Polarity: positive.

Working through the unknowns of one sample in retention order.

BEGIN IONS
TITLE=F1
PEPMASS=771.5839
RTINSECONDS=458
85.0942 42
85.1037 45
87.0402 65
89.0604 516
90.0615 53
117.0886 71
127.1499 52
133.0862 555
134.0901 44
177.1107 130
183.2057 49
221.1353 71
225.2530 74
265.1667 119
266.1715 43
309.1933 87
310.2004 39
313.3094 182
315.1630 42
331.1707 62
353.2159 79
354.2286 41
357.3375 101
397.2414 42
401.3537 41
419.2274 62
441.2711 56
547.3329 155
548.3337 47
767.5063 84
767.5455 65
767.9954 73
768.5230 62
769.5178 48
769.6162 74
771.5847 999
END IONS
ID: Ion formula probably C40H83O13+. This scan alone may not settle the call.
Candidates for C40H82O13 [M+H]+, with the chance of each: CCCCCCCCCCCCCCCCOCCOCCOCCOCCOCCOCCOCCOCCOCCOCCOCCOCCO 0.19; not listed 0.81
Peak formulas, by exact mass: 89.0604 C4H9O2+; 357.3375 C22H45O3+; 419.2274 C20H35O9+; 441.2711 C20H41O10+; 547.3329 C24H51O13+; 771.5847 C40H83O13+ (precursor)

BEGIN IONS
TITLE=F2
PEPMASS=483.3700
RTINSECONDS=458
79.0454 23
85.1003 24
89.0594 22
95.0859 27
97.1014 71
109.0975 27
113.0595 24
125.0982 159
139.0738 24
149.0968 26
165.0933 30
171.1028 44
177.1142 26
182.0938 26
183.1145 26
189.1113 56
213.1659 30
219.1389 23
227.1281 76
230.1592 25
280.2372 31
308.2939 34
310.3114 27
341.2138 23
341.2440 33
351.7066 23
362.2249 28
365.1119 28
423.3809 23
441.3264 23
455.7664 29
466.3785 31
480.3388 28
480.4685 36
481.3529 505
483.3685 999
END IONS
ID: Ion formula probably C28H51O6+. This scan alone may not settle the call.

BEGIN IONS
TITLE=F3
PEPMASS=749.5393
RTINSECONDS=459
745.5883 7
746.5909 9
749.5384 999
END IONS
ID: Ion formula probably C38H78NaO12+. This ion alone may not settle the call.
